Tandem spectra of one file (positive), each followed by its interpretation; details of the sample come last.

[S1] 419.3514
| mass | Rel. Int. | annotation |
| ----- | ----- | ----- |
| 44.9586 | 3.51 |  |
| 57.0692 | 16.69 | C4H9+ |
| 65.9377 | 3.32 |  |
| 71.0847 | 12.19 | C5H11+ |
| 85.1030 | 5.07 |  |
| 89.9038 | 4.00 |  |
| 107.0487 | 100.00 | C7H7O+ |
| 107.0846 | 6.24 | C8H11+ |
| 113.0230 | 3.51 |  |
| 121.0655 | 3.22 |  |
| 146.0944 | 3.51 |  |
| 149.0235 | 20.87 |  |
| 149.0597 | 21.17 | C9H9O2+ |
| 150.0245 | 4.97 |  |
| 150.0675 | 4.49 |  |
| 151.0659 | 4.78 |  |
| 167.0668 | 5.07 |  |
| 168.0714 | 4.29 |  |
| 172.0563 | 2.83 |  |
| 186.0617 | 2.83 |  |
| 192.1095 | 3.41 |  |
| 195.0807 | 3.71 |  |
| 216.9218 | 6.15 |  |
| 219.1494 | 2.93 |  |
| 252.0349 | 3.51 |  |
| 268.1355 | 2.73 |  |
| 309.2208 | 4.00 |  |
| 317.1029 | 3.51 |  |
-> Ion C27H47O3+, likely [M+H]+ of C27H46O3; structure open. Elutes at 1390 s.
Chance of each structure for C27H46O3 [M+H]+: octadecyl 3-(4-hydroxyphenyl)propanoate, CCCCCCCCCCCCCCCCCCOC(=O)CCc1ccc(O)cc1, p=0.29 | something else, p=0.71

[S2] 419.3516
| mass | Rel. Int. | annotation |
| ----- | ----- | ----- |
| 57.0701 | 26.88 | C4H9+ |
| 59.0602 | 4.35 |  |
| 71.0857 | 21.55 | C5H11+ |
| 79.0532 | 3.70 |  |
| 81.0695 | 6.20 | C6H9+ |
| 85.1019 | 14.37 | C6H13+ |
| 90.8897 | 5.22 |  |
| 107.0489 | 100.00 | C7H7O+ |
| 108.0532 | 11.97 |  |
| 109.0551 | 5.00 |  |
| 113.0618 | 2.83 |  |
| 115.0748 | 3.48 |  |
| 122.0605 | 4.79 |  |
| 139.0002 | 5.00 |  |
| 141.1635 | 4.24 | C10H21+ |
| 149.0211 | 12.73 |  |
| 149.0607 | 29.49 |  |
| 149.1014 | 3.70 |  |
| 150.0594 | 2.94 |  |
| 155.1032 | 3.37 |  |
| 167.0689 | 8.16 | C9H11O3+ |
| 192.1772 | 6.85 |  |
| 214.0871 | 3.59 |  |
| 217.0461 | 5.55 |  |
| 226.9514 | 7.94 |  |
| 236.0185 | 4.46 |  |
| 237.1816 | 4.03 |  |
| 316.2016 | 3.92 |  |
-> Ion C27H47O3+, likely [M+H]+ of C27H46O3; structure open. A better scan would help confirm this. Elutes at 1389 s.
Chance of each structure for C27H46O3 [M+H]+: octadecyl 3-(4-hydroxyphenyl)propanoate, CCCCCCCCCCCCCCCCCCOC(=O)CCc1ccc(O)cc1, p=0.30 | 3-(4-octadecoxyphenyl)propanoic acid, CCCCCCCCCCCCCCCCCCOc1ccc(CCC(=O)O)cc1, p=0.03 | something else, p=0.67

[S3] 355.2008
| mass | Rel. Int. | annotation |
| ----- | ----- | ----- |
| 58.0645 | 4.06 | C3H8N+ |
| 59.0607 | 26.27 | C2H7N2+ |
| 80.0193 | 4.74 |  |
| 82.9457 | 3.61 |  |
| 84.0804 | 10.94 | C5H10N+ |
| 86.0967 | 99.41 | C5H12N+ |
| 87.0442 | 5.86 | C4H7O2+ |
| 87.0990 | 13.53 |  |
| 90.9760 | 4.40 |  |
| 91.0534 | 100.00 | C7H7+ |
| 92.0611 | 7.10 |  |
| 107.0870 | 7.78 |  |
| 115.0795 | 4.62 |  |
| 133.0467 | 3.83 |  |
| 135.1178 | 4.96 |  |
| 155.0677 | 4.17 |  |
| 160.0737 | 4.74 |  |
| 161.1338 | 4.85 |  |
| 162.0540 | 5.30 | C9H8NO2+ |
| 167.0876 | 5.07 |  |
| 178.0816 | 3.49 |  |
| 184.1129 | 3.49 |  |
| 236.1338 | 4.17 |  |
| 245.1306 | 3.83 |  |
| 247.1433 | 12.29 | C14H19N2O2+ |
| 263.1390 | 17.48 | C14H19N2O3+ |
| 338.1041 | 3.83 |  |
| 355.1991 | 24.12 | C21H27N2O3+ precursor |
-> Best ion formula, uncertain: C21H27N2O3+. A better scan would help confirm this. Elutes at 1393 s.

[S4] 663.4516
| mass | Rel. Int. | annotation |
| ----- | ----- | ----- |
| 57.0693 | 42.63 | C4H9+ |
| 59.0588 | 7.81 |  |
| 89.0594 | 6.54 |  |
| 90.9771 | 7.81 |  |
| 91.0522 | 6.54 |  |
| 120.9869 | 10.55 |  |
| 133.0219 | 5.70 |  |
| 226.1424 | 7.59 |  |
| 227.1298 | 6.12 |  |
| 328.0445 | 6.54 |  |
| 353.9575 | 6.75 |  |
| 363.2464 | 7.17 |  |
| 383.1417 | 27.22 | C22H24O4P+ |
| 384.1470 | 6.54 |  |
| 385.1455 | 5.91 |  |
| 392.9652 | 6.54 |  |
| 412.9941 | 6.33 |  |
| 439.2027 | 81.84 | C26H32O4P+ |
| 439.2444 | 7.39 |  |
| 440.2171 | 22.16 |  |
| 446.2229 | 5.70 |  |
| 495.2647 | 100.00 | C30H40O4P+ |
| 496.2649 | 28.27 |  |
| 551.3238 | 16.46 | C34H48O4P+ |
| 592.7827 | 9.07 |  |
| 607.3917 | 14.56 | C38H56O4P+ |
| 608.4023 | 8.44 |  |
| 663.4553 | 42.63 | C42H64O4P+ precursor |
-> Ion C42H64O4P+, likely [M+H]+ of C42H63O4P; structure open. Class: Organic phosphoric acids and derivatives. Elutes at 1401 s.
Chance of each structure for C42H63O4P [M+H]+: Tris(2,4-di-tert-butylphenyl)phosphate, CC(C)(C)c1ccc(OP(=O)(Oc2ccc(C(C)(C)C)cc2C(C)(C)C)Oc2ccc(C(C)(C)C)cc2C(C)(C)C)c(C(C)(C)C)c1, p=0.15 | tris(2,3-ditert-butylphenyl) phosphate, CC(C)(C)c1cccc(OP(=O)(Oc2cccc(C(C)(C)C)c2C(C)(C)C)Oc2cccc(C(C)(C)C)c2C(C)(C)C)c1C(C)(C)C, p=0.10 | tris(2,6-ditert-butylphenyl) phosphate, CC(C)(C)c1cccc(C(C)(C)C)c1OP(=O)(Oc1c(C(C)(C)C)cccc1C(C)(C)C)Oc1c(C(C)(C)C)cccc1C(C)(C)C, p=0.08 | CC(C)(C)c1cc(OP(=O)(Oc2ccc(C(C)(C)C)cc2C(C)(C)C)Oc2ccc(C(C)(C)C)cc2C(C)(C)C)cc(C(C)(C)C)c1, p=0.03 | something else, p=0.64

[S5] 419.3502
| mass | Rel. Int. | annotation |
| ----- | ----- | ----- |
| 57.0687 | 14.82 | C4H9+ |
| 71.0857 | 3.28 |  |
| 78.0414 | 2.36 |  |
| 80.9480 | 4.63 |  |
| 81.0770 | 5.89 |  |
| 83.0242 | 4.46 |  |
| 85.1003 | 7.75 | C6H13+ |
| 99.0411 | 4.29 |  |
| 107.0488 | 100.00 | C7H7O+ |
| 108.0509 | 4.97 |  |
| 113.1313 | 2.61 |  |
| 121.0670 | 3.45 |  |
| 121.1013 | 2.36 |  |
| 127.1487 | 4.63 | C9H19+ |
| 145.0829 | 2.36 |  |
| 149.0206 | 13.05 |  |
| 149.0439 | 4.63 |  |
| 149.0592 | 14.14 | C9H9O2+ |
| 163.1112 | 6.48 | C11H15O+ |
| 167.0684 | 3.45 |  |
| 168.0756 | 2.86 |  |
| 184.9869 | 3.53 |  |
| 185.0811 | 2.69 |  |
| 216.9357 | 3.11 |  |
| 226.9468 | 3.03 |  |
| 241.1511 | 4.88 |  |
| 283.1401 | 3.79 |  |
| 351.1793 | 2.95 |  |
-> Ion C27H47O3+, likely [M+H]+ of C27H46O3; structure open. A better scan would help confirm this. Elutes at 1389 s.
Chance of each structure for C27H46O3 [M+H]+: octadecyl 3-(4-hydroxyphenyl)propanoate, CCCCCCCCCCCCCCCCCCOC(=O)CCc1ccc(O)cc1, p=0.30 | 3-(4-octadecoxyphenyl)propanoic acid, CCCCCCCCCCCCCCCCCCOc1ccc(CCC(=O)O)cc1, p=0.03 | something else, p=0.67

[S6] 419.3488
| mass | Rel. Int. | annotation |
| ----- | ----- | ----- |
| 53.9778 | 7.68 |  |
| 57.0688 | 12.89 | C4H9+ |
| 59.0606 | 4.66 |  |
| 71.0860 | 31.96 | C5H11+ |
| 85.1013 | 10.57 | C6H13+ |
| 90.9756 | 4.94 |  |
| 107.0490 | 100.00 | C7H7O+ |
| 108.1008 | 2.74 |  |
| 121.0647 | 4.39 | C8H9O+ |
| 123.1153 | 5.35 | C9H15+ |
| 135.0836 | 7.54 |  |
| 149.0223 | 21.67 |  |
| 149.0581 | 18.80 | C9H9O2+ |
| 150.0250 | 6.04 |  |
| 150.0624 | 4.94 |  |
| 161.0942 | 6.86 |  |
| 167.0696 | 4.66 | C9H11O3+ |
| 173.0971 | 5.90 |  |
| 177.1130 | 3.29 |  |
| 183.0126 | 5.62 |  |
| 226.9523 | 2.88 |  |
| 231.0462 | 3.84 |  |
| 272.9795 | 3.70 |  |
| 293.1688 | 6.99 |  |
| 307.1879 | 3.57 |  |
-> Ion C27H47O3+, likely [M+H]+ of C27H46O3; structure open. Class: Fatty Acyls. Elutes at 1402 s.
Chance of each structure for C27H46O3 [M+H]+: octadecyl 3-(4-hydroxyphenyl)propanoate, CCCCCCCCCCCCCCCCCCOC(=O)CCc1ccc(O)cc1, p=0.29 | something else, p=0.71

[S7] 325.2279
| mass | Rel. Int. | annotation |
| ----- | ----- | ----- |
| 60.0627 | 5.62 |  |
| 65.0374 | 6.37 | C5H5+ |
| 69.0701 | 3.62 |  |
| 80.1098 | 6.74 |  |
| 81.0674 | 5.62 |  |
| 84.0798 | 11.74 | C5H10N+ |
| 86.0959 | 84.03 | C5H12N+ |
| 87.1013 | 10.24 |  |
| 91.0539 | 100.00 | C7H7+ benzyl/tropylium |
| 92.0568 | 4.24 |  |
| 98.9837 | 28.83 |  |
| 106.0720 | 3.62 |  |
| 107.0774 | 3.87 |  |
| 109.0767 | 4.99 | C6H9N2+ |
| 111.0443 | 4.62 |  |
| 112.0730 | 4.75 |  |
| 134.9461 | 3.87 |  |
| 137.0601 | 4.99 |  |
| 137.0992 | 3.74 |  |
| 137.1320 | 3.62 |  |
| 148.1169 | 5.62 |  |
| 174.9902 | 10.99 |  |
| 189.0105 | 4.50 |  |
| 233.1660 | 41.33 | C14H21N2O+ |
| 234.1669 | 4.75 |  |
| 265.1262 | 4.50 |  |
| 281.0973 | 4.12 |  |
| 325.2267 | 28.59 | C21H29N2O+ precursor |
-> Likely Denatonium, CC[N+](CC)(CC(=O)Nc1c(C)cccc1C)Cc1ccccc1 (C21H29N2O, [M]+). Elutes at 1392 s.
Chance of each structure for C21H29N2O [M]+: Denatonium, CC[N+](CC)(CC(=O)Nc1c(C)cccc1C)Cc1ccccc1, p=0.87 | something else, p=0.13

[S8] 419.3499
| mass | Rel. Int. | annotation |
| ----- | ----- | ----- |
| 45.0339 | 5.07 | C2H5O+ |
| 51.9352 | 5.19 |  |
| 57.0695 | 11.58 | C4H9+ |
| 58.9867 | 5.07 |  |
| 59.0734 | 7.60 |  |
| 71.0850 | 17.49 | C5H11+ |
| 81.0695 | 5.91 | C6H9+ |
| 84.0589 | 6.27 |  |
| 85.1009 | 15.56 | C6H13+ |
| 97.0611 | 4.46 |  |
| 99.1192 | 5.55 |  |
| 107.0488 | 100.00 | C7H7O+ |
| 108.0526 | 14.95 |  |
| 113.1322 | 4.95 | C8H17+ |
| 135.0023 | 4.95 |  |
| 137.1311 | 6.51 | C10H17+ |
| 149.0223 | 18.93 |  |
| 149.0611 | 25.81 |  |
| 158.9633 | 7.60 |  |
| 167.0709 | 3.86 |  |
| 171.1322 | 4.71 |  |
| 215.9896 | 6.03 |  |
| 216.9212 | 11.22 |  |
| 226.9557 | 8.93 |  |
| 245.1502 | 3.98 |  |
| 251.0467 | 5.55 |  |
| 257.1025 | 4.10 |  |
| 298.2119 | 3.98 |  |
-> Ion C27H47O3+, likely [M+H]+ of C27H46O3; structure open. A better scan would help confirm this. Elutes at 1402 s.
Chance of each structure for C27H46O3 [M+H]+: octadecyl 3-(4-hydroxyphenyl)propanoate, CCCCCCCCCCCCCCCCCCOC(=O)CCc1ccc(O)cc1, p=0.30 | 3-(4-octadecoxyphenyl)propanoic acid, CCCCCCCCCCCCCCCCCCOc1ccc(CCC(=O)O)cc1, p=0.03 | something else, p=0.67

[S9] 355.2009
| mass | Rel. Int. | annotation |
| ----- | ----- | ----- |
| 45.0329 | 6.97 | C2H5O+ |
| 55.0537 | 5.45 | C4H7+ |
| 59.0611 | 5.30 | C2H7N2+ |
| 72.0815 | 5.15 | C4H10N+ |
| 74.0958 | 6.82 | C4H12N+ |
| 77.0063 | 5.45 |  |
| 86.0603 | 6.51 | C4H8NO+ |
| 86.0967 | 100.00 | C5H12N+ |
| 87.0435 | 6.51 | C4H7O2+ |
| 87.1013 | 11.36 |  |
| 91.0533 | 68.51 | C7H7+ |
| 97.1018 | 5.45 | C7H13+ |
| 109.1003 | 5.91 | C8H13+ |
| 112.0752 | 18.95 | C6H10NO+ |
| 113.0773 | 7.42 |  |
| 113.1315 | 4.24 | C8H17+ |
| 117.0706 | 5.61 | C9H9+ |
| 119.0879 | 7.88 |  |
| 123.1166 | 5.91 | C9H15+ |
| 127.1134 | 4.70 |  |
| 135.1164 | 6.82 | C10H15+ |
| 146.0579 | 4.85 |  |
| 169.1250 | 7.28 |  |
| 171.1015 | 5.45 | C9H15O3+ |
| 199.0892 | 4.54 |  |
| 247.1410 | 20.75 |  |
| 263.1397 | 16.37 | C14H19N2O3+ |
| 355.2026 | 34.25 | C21H27N2O3+ precursor |
-> Best ion formula, uncertain: C21H27N2O3+. A better scan would help confirm this. Elutes at 1395 s.

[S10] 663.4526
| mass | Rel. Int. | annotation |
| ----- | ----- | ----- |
| 57.0730 | 9.91 |  |
| 59.0606 | 21.00 |  |
| 84.0884 | 11.32 |  |
| 90.9775 | 19.10 |  |
| 147.1210 | 8.02 |  |
| 155.0711 | 8.49 |  |
| 189.0519 | 7.31 |  |
| 260.9856 | 8.73 |  |
| 262.1066 | 8.02 |  |
| 272.9773 | 11.32 |  |
| 307.1078 | 15.33 | C16H20O4P+ |
| 341.9405 | 6.84 |  |
| 351.0869 | 8.49 |  |
| 364.1700 | 9.44 |  |
| 383.1422 | 27.37 | C22H24O4P+ |
| 439.1995 | 44.80 | C26H32O4P+ |
| 439.2578 | 12.26 |  |
| 440.2095 | 8.02 |  |
| 495.2645 | 100.00 | C30H40O4P+ |
| 496.2714 | 21.00 | C30H41O4P+• |
| 497.2781 | 9.91 | C30H42O4P+ |
| 514.9605 | 7.07 |  |
| 551.3247 | 14.62 | C34H48O4P+ |
| 552.3235 | 14.62 |  |
| 607.3911 | 23.58 | C38H56O4P+ |
| 608.3912 | 8.96 |  |
| 609.4023 | 8.25 | C38H58O4P+ |
| 663.4526 | 37.74 | C42H64O4P+ precursor |
-> Ion C42H64O4P+, likely [M+H]+ of C42H63O4P; structure open. Class: Organic phosphoric acids and derivatives. Elutes at 1402 s.
Chance of each structure for C42H63O4P [M+H]+: Tris(2,4-di-tert-butylphenyl)phosphate, CC(C)(C)c1ccc(OP(=O)(Oc2ccc(C(C)(C)C)cc2C(C)(C)C)Oc2ccc(C(C)(C)C)cc2C(C)(C)C)c(C(C)(C)C)c1, p=0.33 | tris(2,6-ditert-butylphenyl) phosphate, CC(C)(C)c1cccc(C(C)(C)C)c1OP(=O)(Oc1c(C(C)(C)C)cccc1C(C)(C)C)Oc1c(C(C)(C)C)cccc1C(C)(C)C, p=0.11 | tris(2,5-ditert-butylphenyl) phosphate, CC(C)(C)c1ccc(C(C)(C)C)c(OP(=O)(Oc2cc(C(C)(C)C)ccc2C(C)(C)C)Oc2cc(C(C)(C)C)ccc2C(C)(C)C)c1, p=0.05 | tris(2,3-ditert-butylphenyl) phosphate, CC(C)(C)c1cccc(OP(=O)(Oc2cccc(C(C)(C)C)c2C(C)(C)C)Oc2cccc(C(C)(C)C)c2C(C)(C)C)c1C(C)(C)C, p=0.05 | something else, p=0.46

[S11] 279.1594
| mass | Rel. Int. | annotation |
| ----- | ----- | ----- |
| 55.0544 | 11.40 | C4H7+ |
| 57.0697 | 8.40 | C4H9+ |
| 58.0742 | 9.20 |  |
| 77.0550 | 10.80 |  |
| 83.0857 | 12.40 | C6H11+ |
| 95.0143 | 6.80 |  |
| 106.0777 | 5.60 |  |
| 118.0597 | 7.00 |  |
| 121.0273 | 21.59 | C7H5O2+ |
| 129.0712 | 7.60 |  |
| 133.0139 | 7.00 |  |
| 137.1046 | 8.20 |  |
| 138.0359 | 10.20 |  |
| 147.0775 | 9.80 |  |
| 149.0238 | 100.00 | C8H5O3+ |
| 150.0263 | 7.80 |  |
| 151.0200 | 9.00 |  |
| 152.0636 | 7.60 |  |
| 154.0759 | 6.60 |  |
| 159.0619 | 11.00 |  |
| 163.1114 | 7.40 | C11H15O+ |
| 165.0873 | 5.60 |  |
| 172.1415 | 9.80 |  |
| 196.0837 | 9.20 |  |
| 201.0457 | 8.60 |  |
| 213.0708 | 4.20 |  |
| 219.0541 | 8.60 |  |
| 262.1398 | 4.80 |  |
-> Ion C16H23O4+, likely [M+H]+ of C16H22O4; structure open. Class: Benzene and substituted derivatives. Elutes at 1387 s.
Chance of each structure for C16H22O4 [M+H]+: Dibutyl phthalate, CCCCOC(=O)c1ccccc1C(=O)OCCCC, p=0.17 | Diisobutyl phthalate, CC(C)COC(=O)c1ccccc1C(=O)OCC(C)C, p=0.11 | 2-Methyl butyl propyl phthalate, CCCOC(=O)c1ccccc1C(=O)OCC(C)CC, p=0.04 | something else, p=0.68

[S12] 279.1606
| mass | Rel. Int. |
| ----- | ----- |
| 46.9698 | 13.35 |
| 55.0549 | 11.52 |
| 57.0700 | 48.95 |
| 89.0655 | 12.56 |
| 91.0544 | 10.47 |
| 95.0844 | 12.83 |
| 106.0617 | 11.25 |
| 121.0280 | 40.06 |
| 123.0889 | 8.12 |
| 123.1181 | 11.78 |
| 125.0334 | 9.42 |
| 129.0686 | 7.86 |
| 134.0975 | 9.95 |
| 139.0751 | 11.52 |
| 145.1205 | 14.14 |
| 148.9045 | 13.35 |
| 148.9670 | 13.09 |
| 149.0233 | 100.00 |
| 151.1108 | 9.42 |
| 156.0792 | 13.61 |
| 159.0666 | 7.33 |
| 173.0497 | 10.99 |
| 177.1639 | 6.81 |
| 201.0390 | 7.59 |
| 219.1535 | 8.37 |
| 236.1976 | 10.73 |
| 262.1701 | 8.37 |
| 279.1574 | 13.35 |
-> Candidate ion formulas, none certain: C13H27O4S+ (score 0.12, explains 53%). Low-mass fragments fit 91.0544 C7H7+, 57.0700 C4H9+, 55.0549 C4H7+. Elutes at 1386 s.

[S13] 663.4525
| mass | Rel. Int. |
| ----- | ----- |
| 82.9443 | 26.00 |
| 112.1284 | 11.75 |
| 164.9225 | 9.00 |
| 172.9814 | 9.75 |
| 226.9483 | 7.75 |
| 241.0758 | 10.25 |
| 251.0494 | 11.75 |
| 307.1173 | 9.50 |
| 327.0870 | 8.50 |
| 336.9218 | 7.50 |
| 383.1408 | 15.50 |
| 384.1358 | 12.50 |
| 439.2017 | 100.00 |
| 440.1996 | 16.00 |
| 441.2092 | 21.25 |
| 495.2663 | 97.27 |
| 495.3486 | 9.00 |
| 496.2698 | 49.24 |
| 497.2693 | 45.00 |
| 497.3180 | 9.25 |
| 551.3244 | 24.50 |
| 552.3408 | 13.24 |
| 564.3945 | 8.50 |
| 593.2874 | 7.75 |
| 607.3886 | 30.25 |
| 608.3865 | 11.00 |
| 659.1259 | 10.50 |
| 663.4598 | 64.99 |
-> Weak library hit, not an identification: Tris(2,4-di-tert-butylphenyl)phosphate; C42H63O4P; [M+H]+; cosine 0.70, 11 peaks. Precursor loses C4H8 to 607.3886. Elutes at 1389 s.

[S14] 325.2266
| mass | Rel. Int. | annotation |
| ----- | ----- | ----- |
| 59.0603 | 5.58 | C2H7N2+ |
| 74.0849 | 2.79 |  |
| 83.0482 | 3.24 |  |
| 83.0840 | 2.88 |  |
| 84.0800 | 6.49 | C5H10N+ |
| 86.0964 | 84.96 | C5H12N+ |
| 87.1029 | 3.24 |  |
| 89.8901 | 6.58 |  |
| 91.0539 | 100.00 | C7H7+ benzyl/tropylium |
| 92.0566 | 3.06 |  |
| 98.9836 | 32.52 |  |
| 105.0430 | 3.51 |  |
| 109.1000 | 5.14 | C8H13+ |
| 116.9926 | 3.24 |  |
| 120.0790 | 4.23 |  |
| 130.0886 | 3.69 |  |
| 133.0667 | 2.88 |  |
| 139.0754 | 3.60 |  |
| 140.9019 | 2.88 |  |
| 148.1147 | 2.79 |  |
| 151.1490 | 4.23 |  |
| 174.1143 | 3.06 |  |
| 174.9910 | 8.92 |  |
| 175.9530 | 5.14 |  |
| 223.0797 | 3.15 |  |
| 233.1646 | 28.83 | C14H21N2O+ |
| 280.2347 | 2.79 |  |
| 325.2265 | 8.56 | C21H29N2O+ precursor |
-> Likely Denatonium, CC[N+](CC)(CC(=O)Nc1c(C)cccc1C)Cc1ccccc1 (C21H29N2O, [M]+). Class: Carboxylic acids and derivatives. Elutes at 1391 s.
Chance of each structure for C21H29N2O [M]+: Denatonium, CC[N+](CC)(CC(=O)Nc1c(C)cccc1C)Cc1ccccc1, p=0.88 | something else, p=0.12

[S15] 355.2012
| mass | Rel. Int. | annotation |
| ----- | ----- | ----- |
| 45.0320 | 4.39 |  |
| 58.0646 | 6.82 | C3H8N+ |
| 59.0605 | 8.29 | C2H7N2+ |
| 80.9464 | 2.93 |  |
| 82.9449 | 3.98 |  |
| 83.0844 | 3.09 |  |
| 84.0813 | 9.83 | C5H10N+ |
| 86.0964 | 100.00 | C5H12N+ |
| 87.1022 | 3.57 |  |
| 88.1005 | 4.22 |  |
| 89.0607 | 4.06 |  |
| 91.0254 | 4.87 |  |
| 91.0542 | 36.30 | C7H7+ |
| 92.0574 | 5.28 |  |
| 94.0702 | 3.01 |  |
| 106.0653 | 3.90 |  |
| 111.1181 | 3.74 |  |
| 113.1080 | 4.87 | C6H13N2+ |
| 116.0491 | 3.17 |  |
| 126.0565 | 3.98 |  |
| 148.0740 | 3.09 |  |
| 158.9671 | 3.41 |  |
| 180.1005 | 4.06 | C10H14NO2+ |
| 185.0408 | 3.33 |  |
| 263.1373 | 22.74 | C14H19N2O3+ |
| 264.1425 | 3.57 |  |
| 293.0973 | 3.41 |  |
| 355.2009 | 28.69 | C21H27N2O3+ precursor |
-> Best ion formula, uncertain: C21H27N2O3+. A better scan would help confirm this. Elutes at 1394 s.

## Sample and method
Organism: Nepenthes x ventrata
Acquired on: Bruker Daltonics maXis series
Method: diluted 1:10 injection, positive mode
Extract: non-polar (MTBE)
Time: 72 h
Treatment: fed Drosophila melanogaster
Material: pitcher tissue
Title: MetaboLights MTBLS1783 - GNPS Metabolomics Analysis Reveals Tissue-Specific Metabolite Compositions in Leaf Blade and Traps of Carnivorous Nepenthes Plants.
Keywords: GNPS Metabolomics MetaboLights
MassIVE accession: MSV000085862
